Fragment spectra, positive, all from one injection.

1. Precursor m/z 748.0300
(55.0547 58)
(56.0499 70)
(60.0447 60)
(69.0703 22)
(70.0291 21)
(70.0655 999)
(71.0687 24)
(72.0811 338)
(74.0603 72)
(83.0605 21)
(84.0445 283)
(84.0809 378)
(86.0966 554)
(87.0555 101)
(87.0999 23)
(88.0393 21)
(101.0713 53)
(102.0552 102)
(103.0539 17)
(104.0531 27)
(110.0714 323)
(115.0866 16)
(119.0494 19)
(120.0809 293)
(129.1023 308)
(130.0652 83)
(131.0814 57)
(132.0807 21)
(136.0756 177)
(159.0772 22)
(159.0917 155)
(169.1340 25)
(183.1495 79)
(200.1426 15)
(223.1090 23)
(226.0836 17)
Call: By mass alone: 159.0917 C10H11N2+, 136.0756 C8H10NO+, 131.0814 C5H11N2O2+, 130.0652 C9H8N+, 129.1023 C6H13N2O+, 120.0809 C8H10N+, 110.0714 C5H8N3+, 102.0552 C4H8NO2+, 101.0713 C4H9N2O+, 87.0555 C3H7N2O+, 86.0966 C5H12N+, 84.0809 C5H10N+, 84.0445 C4H6NO+, 74.0603 C3H8NO+, 72.0811 C4H10N+, 70.0655 C4H8N+, 60.0447 C2H6NO+, 56.0499 C3H6N+, 55.0547 C4H7+. Retention time: 4.5 min.

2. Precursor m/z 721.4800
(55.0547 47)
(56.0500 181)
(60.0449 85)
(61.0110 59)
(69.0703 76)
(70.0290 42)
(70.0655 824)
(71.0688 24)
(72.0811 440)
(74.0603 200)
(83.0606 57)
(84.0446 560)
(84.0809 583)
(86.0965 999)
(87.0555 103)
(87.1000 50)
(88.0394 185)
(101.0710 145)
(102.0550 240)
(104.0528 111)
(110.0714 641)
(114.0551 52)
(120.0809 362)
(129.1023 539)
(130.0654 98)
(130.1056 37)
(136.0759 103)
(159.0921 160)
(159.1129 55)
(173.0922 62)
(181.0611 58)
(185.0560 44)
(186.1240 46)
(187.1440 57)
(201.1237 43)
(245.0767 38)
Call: By mass alone: 173.0922 C7H13N2O3+, 159.1129 C7H15N2O2+, 159.0921 C10H11N2+, 136.0759 C8H10NO+, 130.0654 C9H8N+, 129.1023 C6H13N2O+, 120.0809 C8H10N+, 114.0551 C5H8NO2+, 110.0714 C5H8N3+, 102.0550 C4H8NO2+, 101.0710 C4H9N2O+, 88.0394 C3H6NO2+, 87.0555 C3H7N2O+, 86.0965 C5H12N+, 84.0809 C5H10N+, 84.0446 C4H6NO+, 83.0606 C4H7N2+, 74.0603 C3H8NO+, 72.0811 C4H10N+, 70.0655 C4H8N+, 69.0703 C5H9+, 60.0449 C2H6NO+, 56.0500 C3H6N+. Retention time: 4.0 min.

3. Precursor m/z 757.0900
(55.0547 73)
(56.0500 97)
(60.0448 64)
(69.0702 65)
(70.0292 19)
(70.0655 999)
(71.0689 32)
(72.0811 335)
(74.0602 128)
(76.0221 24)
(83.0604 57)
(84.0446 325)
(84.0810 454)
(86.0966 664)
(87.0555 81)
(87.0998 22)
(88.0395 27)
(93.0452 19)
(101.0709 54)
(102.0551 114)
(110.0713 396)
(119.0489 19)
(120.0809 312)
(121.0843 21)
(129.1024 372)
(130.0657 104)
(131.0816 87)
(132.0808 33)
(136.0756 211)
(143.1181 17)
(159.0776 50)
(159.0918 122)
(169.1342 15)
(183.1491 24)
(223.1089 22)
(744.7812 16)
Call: By mass alone: 159.0918 C10H11N2+, 136.0756 C8H10NO+, 131.0816 C5H11N2O2+, 130.0657 C9H8N+, 129.1024 C6H13N2O+, 120.0809 C8H10N+, 110.0713 C5H8N3+, 102.0551 C4H8NO2+, 101.0709 C4H9N2O+, 87.0555 C3H7N2O+, 86.0966 C5H12N+, 84.0810 C5H10N+, 84.0446 C4H6NO+, 83.0604 C4H7N2+, 74.0602 C3H8NO+, 72.0811 C4H10N+, 70.0655 C4H8N+, 69.0702 C5H9+, 60.0448 C2H6NO+, 56.0500 C3H6N+, 55.0547 C4H7+. Retention time: 4.5 min.

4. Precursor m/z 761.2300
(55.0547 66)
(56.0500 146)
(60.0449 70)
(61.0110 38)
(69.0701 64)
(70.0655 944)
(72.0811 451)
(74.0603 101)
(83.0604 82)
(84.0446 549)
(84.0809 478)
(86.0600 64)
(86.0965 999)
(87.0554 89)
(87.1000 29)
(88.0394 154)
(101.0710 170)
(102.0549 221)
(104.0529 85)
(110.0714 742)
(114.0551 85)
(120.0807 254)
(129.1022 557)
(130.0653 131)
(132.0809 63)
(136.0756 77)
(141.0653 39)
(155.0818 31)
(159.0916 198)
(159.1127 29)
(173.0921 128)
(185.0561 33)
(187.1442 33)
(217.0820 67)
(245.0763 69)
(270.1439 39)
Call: By mass alone: 173.0921 C7H13N2O3+, 159.0916 C10H11N2+, 136.0756 C8H10NO+, 132.0809 C9H10N+, 130.0653 C9H8N+, 129.1022 C6H13N2O+, 120.0807 C8H10N+, 114.0551 C5H8NO2+, 110.0714 C5H8N3+, 102.0549 C4H8NO2+, 101.0710 C4H9N2O+, 88.0394 C3H6NO2+, 87.0554 C3H7N2O+, 86.0965 C5H12N+, 86.0600 C4H8NO+, 84.0809 C5H10N+, 84.0446 C4H6NO+, 83.0604 C4H7N2+, 74.0603 C3H8NO+, 72.0811 C4H10N+, 70.0655 C4H8N+, 69.0701 C5H9+, 60.0449 C2H6NO+, 56.0500 C3H6N+, 55.0547 C4H7+. Retention time: 4.0 min.

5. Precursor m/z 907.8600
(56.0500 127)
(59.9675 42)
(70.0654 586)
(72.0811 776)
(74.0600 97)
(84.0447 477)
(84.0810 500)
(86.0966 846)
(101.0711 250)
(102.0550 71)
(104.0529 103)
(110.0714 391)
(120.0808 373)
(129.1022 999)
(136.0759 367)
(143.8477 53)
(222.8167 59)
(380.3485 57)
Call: By mass alone: 136.0759 C8H10NO+, 129.1022 C6H13N2O+, 120.0808 C8H10N+, 110.0714 C5H8N3+, 102.0550 C4H8NO2+, 101.0711 C4H9N2O+, 86.0966 C5H12N+, 84.0810 C5H10N+, 84.0447 C4H6NO+, 74.0600 C3H8NO+, 72.0811 C4H10N+, 70.0654 C4H8N+, 56.0500 C3H6N+. Retention time: 4.0 min.

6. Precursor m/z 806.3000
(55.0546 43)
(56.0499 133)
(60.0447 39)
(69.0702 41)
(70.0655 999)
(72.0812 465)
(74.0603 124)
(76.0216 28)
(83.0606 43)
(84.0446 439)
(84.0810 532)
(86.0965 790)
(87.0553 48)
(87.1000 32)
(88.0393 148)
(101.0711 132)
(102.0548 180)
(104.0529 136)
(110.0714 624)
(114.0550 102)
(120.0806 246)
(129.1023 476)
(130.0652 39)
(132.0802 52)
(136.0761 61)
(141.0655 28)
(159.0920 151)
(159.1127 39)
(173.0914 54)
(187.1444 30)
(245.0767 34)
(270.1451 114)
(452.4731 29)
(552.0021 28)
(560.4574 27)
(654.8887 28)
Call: By mass alone: 159.0920 C10H11N2+, 136.0761 C8H10NO+, 129.1023 C6H13N2O+, 120.0806 C8H10N+, 114.0550 C5H8NO2+, 110.0714 C5H8N3+, 102.0548 C4H8NO2+, 101.0711 C4H9N2O+, 88.0393 C3H6NO2+, 86.0965 C5H12N+, 84.0810 C5H10N+, 84.0446 C4H6NO+, 74.0603 C3H8NO+, 72.0812 C4H10N+, 70.0655 C4H8N+, 56.0499 C3H6N+. Retention time: 4.1 min.

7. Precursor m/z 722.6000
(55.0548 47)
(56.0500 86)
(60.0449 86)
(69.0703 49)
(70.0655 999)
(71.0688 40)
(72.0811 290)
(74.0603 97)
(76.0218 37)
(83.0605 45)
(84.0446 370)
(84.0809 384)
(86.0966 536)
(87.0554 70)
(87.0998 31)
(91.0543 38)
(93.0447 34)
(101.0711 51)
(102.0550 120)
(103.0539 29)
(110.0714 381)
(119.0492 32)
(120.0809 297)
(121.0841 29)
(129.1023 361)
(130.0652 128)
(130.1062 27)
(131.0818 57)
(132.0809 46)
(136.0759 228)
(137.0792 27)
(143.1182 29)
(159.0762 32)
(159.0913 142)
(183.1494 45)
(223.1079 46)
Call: By mass alone: 159.0913 C10H11N2+, 136.0759 C8H10NO+, 131.0818 C5H11N2O2+, 130.0652 C9H8N+, 129.1023 C6H13N2O+, 120.0809 C8H10N+, 110.0714 C5H8N3+, 102.0550 C4H8NO2+, 101.0711 C4H9N2O+, 87.0554 C3H7N2O+, 86.0966 C5H12N+, 84.0809 C5H10N+, 84.0446 C4H6NO+, 74.0603 C3H8NO+, 72.0811 C4H10N+, 70.0655 C4H8N+, 60.0449 C2H6NO+, 56.0500 C3H6N+. Retention time: 4.5 min.

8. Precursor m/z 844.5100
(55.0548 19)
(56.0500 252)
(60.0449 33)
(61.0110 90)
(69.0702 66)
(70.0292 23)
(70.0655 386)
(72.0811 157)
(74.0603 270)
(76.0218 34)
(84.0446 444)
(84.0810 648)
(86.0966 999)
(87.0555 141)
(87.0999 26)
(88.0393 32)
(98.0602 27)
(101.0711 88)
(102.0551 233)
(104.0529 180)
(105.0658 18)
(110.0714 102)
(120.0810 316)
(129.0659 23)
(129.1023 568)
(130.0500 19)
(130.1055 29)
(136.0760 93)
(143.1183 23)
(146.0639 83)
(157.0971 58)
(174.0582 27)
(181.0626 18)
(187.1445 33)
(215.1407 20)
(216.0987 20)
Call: By mass alone: 157.0971 C7H13N2O2+, 136.0760 C8H10NO+, 129.1023 C6H13N2O+, 120.0810 C8H10N+, 110.0714 C5H8N3+, 102.0551 C4H8NO2+, 101.0711 C4H9N2O+, 87.0555 C3H7N2O+, 86.0966 C5H12N+, 84.0810 C5H10N+, 84.0446 C4H6NO+, 74.0603 C3H8NO+, 72.0811 C4H10N+, 70.0655 C4H8N+, 69.0702 C5H9+, 56.0500 C3H6N+. Retention time: 4.1 min.

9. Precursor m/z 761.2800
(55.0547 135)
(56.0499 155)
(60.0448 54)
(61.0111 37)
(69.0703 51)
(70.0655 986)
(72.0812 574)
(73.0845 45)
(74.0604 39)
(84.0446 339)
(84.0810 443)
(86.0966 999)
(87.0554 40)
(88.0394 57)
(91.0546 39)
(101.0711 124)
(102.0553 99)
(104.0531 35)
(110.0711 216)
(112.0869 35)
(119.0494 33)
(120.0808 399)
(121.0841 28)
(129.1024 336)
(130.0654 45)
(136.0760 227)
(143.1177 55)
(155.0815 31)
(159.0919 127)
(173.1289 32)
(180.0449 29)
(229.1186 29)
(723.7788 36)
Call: By mass alone: 159.0919 C10H11N2+, 136.0760 C8H10NO+, 129.1024 C6H13N2O+, 120.0808 C8H10N+, 110.0711 C5H8N3+, 102.0553 C4H8NO2+, 101.0711 C4H9N2O+, 88.0394 C3H6NO2+, 86.0966 C5H12N+, 84.0810 C5H10N+, 84.0446 C4H6NO+, 72.0812 C4H10N+, 70.0655 C4H8N+, 69.0703 C5H9+, 60.0448 C2H6NO+, 56.0499 C3H6N+, 55.0547 C4H7+. Retention time: 4.8 min.

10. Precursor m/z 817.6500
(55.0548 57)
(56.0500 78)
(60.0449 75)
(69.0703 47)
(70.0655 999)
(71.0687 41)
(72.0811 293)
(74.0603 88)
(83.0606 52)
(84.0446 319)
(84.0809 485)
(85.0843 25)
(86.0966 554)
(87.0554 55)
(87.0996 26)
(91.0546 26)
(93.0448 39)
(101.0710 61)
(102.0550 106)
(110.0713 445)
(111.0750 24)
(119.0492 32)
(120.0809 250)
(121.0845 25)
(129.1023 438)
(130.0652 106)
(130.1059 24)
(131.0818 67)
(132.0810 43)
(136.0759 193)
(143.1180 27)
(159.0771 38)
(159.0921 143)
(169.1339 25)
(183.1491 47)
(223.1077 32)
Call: By mass alone: 159.0921 C10H11N2+, 136.0759 C8H10NO+, 131.0818 C5H11N2O2+, 130.0652 C9H8N+, 129.1023 C6H13N2O+, 120.0809 C8H10N+, 110.0713 C5H8N3+, 102.0550 C4H8NO2+, 101.0710 C4H9N2O+, 87.0554 C3H7N2O+, 86.0966 C5H12N+, 84.0809 C5H10N+, 84.0446 C4H6NO+, 83.0606 C4H7N2+, 74.0603 C3H8NO+, 72.0811 C4H10N+, 70.0655 C4H8N+, 60.0449 C2H6NO+, 56.0500 C3H6N+, 55.0548 C4H7+. Retention time: 4.5 min.

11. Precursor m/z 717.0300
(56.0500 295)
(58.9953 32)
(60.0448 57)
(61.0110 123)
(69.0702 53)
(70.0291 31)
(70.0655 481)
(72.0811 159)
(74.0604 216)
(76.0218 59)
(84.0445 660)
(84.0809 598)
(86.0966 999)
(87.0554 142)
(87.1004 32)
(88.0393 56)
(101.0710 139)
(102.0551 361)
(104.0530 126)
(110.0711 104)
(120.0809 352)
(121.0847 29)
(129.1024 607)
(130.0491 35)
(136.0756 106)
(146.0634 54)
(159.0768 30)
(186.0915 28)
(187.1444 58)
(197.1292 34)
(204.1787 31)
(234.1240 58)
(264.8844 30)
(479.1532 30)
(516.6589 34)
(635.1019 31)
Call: By mass alone: 136.0756 C8H10NO+, 129.1024 C6H13N2O+, 120.0809 C8H10N+, 110.0711 C5H8N3+, 102.0551 C4H8NO2+, 101.0710 C4H9N2O+, 88.0393 C3H6NO2+, 87.0554 C3H7N2O+, 86.0966 C5H12N+, 84.0809 C5H10N+, 84.0445 C4H6NO+, 74.0604 C3H8NO+, 72.0811 C4H10N+, 70.0655 C4H8N+, 69.0702 C5H9+, 60.0448 C2H6NO+, 56.0500 C3H6N+. Retention time: 4.0 min.

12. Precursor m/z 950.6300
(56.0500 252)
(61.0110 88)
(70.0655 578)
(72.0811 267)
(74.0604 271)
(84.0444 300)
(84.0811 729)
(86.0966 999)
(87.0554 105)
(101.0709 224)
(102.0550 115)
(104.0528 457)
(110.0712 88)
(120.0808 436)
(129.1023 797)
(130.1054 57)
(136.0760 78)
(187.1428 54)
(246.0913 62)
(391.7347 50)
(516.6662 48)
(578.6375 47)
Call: By mass alone: 136.0760 C8H10NO+, 129.1023 C6H13N2O+, 120.0808 C8H10N+, 110.0712 C5H8N3+, 102.0550 C4H8NO2+, 101.0709 C4H9N2O+, 87.0554 C3H7N2O+, 86.0966 C5H12N+, 84.0811 C5H10N+, 84.0444 C4H6NO+, 74.0604 C3H8NO+, 72.0811 C4H10N+, 70.0655 C4H8N+, 56.0500 C3H6N+. Retention time: 4.2 min.

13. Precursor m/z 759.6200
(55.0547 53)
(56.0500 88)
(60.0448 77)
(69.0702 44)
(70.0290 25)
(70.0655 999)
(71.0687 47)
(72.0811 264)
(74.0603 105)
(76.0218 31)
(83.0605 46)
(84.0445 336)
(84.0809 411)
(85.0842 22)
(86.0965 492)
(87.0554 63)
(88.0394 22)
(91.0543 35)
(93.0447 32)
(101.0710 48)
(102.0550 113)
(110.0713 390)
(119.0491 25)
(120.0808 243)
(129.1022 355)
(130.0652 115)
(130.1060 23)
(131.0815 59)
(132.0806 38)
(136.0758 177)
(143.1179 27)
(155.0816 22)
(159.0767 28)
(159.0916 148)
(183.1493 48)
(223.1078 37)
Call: Tentative formulas, best first: C41H83N4O8+ 0.12. By mass alone: 159.0916 C10H11N2+, 136.0758 C8H10NO+, 131.0815 C5H11N2O2+, 130.0652 C9H8N+, 129.1022 C6H13N2O+, 120.0808 C8H10N+, 110.0713 C5H8N3+, 102.0550 C4H8NO2+, 87.0554 C3H7N2O+, 86.0965 C5H12N+, 84.0809 C5H10N+, 84.0445 C4H6NO+, 74.0603 C3H8NO+, 72.0811 C4H10N+, 70.0655 C4H8N+, 60.0448 C2H6NO+, 56.0500 C3H6N+, 55.0547 C4H7+. Retention time: 4.5 min.

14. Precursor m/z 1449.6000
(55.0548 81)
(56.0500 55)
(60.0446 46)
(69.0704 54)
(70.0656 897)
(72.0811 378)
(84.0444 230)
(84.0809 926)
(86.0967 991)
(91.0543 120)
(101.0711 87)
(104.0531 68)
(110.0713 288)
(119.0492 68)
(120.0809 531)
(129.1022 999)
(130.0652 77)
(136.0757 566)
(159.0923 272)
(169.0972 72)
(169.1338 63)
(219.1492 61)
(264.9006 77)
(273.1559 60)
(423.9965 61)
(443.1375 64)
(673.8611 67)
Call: By mass alone: 169.1338 C9H17N2O+, 169.0972 C8H13N2O2+, 159.0923 C10H11N2+, 136.0757 C8H10NO+, 130.0652 C9H8N+, 129.1022 C6H13N2O+, 120.0809 C8H10N+, 110.0713 C5H8N3+, 101.0711 C4H9N2O+, 91.0543 C7H7+, 86.0967 C5H12N+, 84.0809 C5H10N+, 84.0444 C4H6NO+, 72.0811 C4H10N+, 70.0656 C4H8N+, 69.0704 C5H9+, 56.0500 C3H6N+, 55.0548 C4H7+. Retention time: 4.7 min.

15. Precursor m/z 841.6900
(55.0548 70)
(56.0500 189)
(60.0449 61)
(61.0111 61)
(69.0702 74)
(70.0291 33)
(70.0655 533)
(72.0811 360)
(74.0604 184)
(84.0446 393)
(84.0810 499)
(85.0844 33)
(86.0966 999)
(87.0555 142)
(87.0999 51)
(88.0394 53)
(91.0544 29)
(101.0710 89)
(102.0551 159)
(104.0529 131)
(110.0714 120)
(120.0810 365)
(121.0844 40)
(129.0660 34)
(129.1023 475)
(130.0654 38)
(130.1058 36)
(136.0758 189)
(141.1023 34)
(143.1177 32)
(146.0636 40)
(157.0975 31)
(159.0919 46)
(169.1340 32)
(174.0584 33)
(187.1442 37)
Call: By mass alone: 136.0758 C8H10NO+, 129.1023 C6H13N2O+, 120.0810 C8H10N+, 110.0714 C5H8N3+, 102.0551 C4H8NO2+, 101.0710 C4H9N2O+, 88.0394 C3H6NO2+, 87.0555 C3H7N2O+, 86.0966 C5H12N+, 84.0810 C5H10N+, 84.0446 C4H6NO+, 74.0604 C3H8NO+, 72.0811 C4H10N+, 70.0655 C4H8N+, 69.0702 C5H9+, 60.0449 C2H6NO+, 56.0500 C3H6N+, 55.0548 C4H7+. Retention time: 4.8 min.

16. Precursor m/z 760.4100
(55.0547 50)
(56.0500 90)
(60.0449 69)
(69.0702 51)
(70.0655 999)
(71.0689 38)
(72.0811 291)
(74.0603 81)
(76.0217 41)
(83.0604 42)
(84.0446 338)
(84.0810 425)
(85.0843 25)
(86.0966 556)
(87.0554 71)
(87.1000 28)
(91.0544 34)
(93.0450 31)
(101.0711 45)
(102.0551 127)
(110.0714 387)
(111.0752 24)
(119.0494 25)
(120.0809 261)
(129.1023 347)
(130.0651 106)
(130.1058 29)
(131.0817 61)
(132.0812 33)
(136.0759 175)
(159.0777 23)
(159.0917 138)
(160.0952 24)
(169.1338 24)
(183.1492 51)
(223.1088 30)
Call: By mass alone: 159.0917 C10H11N2+, 136.0759 C8H10NO+, 131.0817 C5H11N2O2+, 130.0651 C9H8N+, 129.1023 C6H13N2O+, 120.0809 C8H10N+, 110.0714 C5H8N3+, 102.0551 C4H8NO2+, 87.0554 C3H7N2O+, 86.0966 C5H12N+, 84.0810 C5H10N+, 84.0446 C4H6NO+, 74.0603 C3H8NO+, 72.0811 C4H10N+, 70.0655 C4H8N+, 69.0702 C5H9+, 60.0449 C2H6NO+, 56.0500 C3H6N+, 55.0547 C4H7+. Retention time: 4.6 min.

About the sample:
Organism or sample type: Mus musculus
Instrument: Q Exactive
Study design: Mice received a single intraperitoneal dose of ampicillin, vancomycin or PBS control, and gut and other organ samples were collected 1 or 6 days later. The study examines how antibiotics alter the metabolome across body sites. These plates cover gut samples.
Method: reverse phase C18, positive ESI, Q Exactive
Material: liver
Extract: methanol-water (1:1)
Project: ABX 3D Mouse Plates 1-16
Accession: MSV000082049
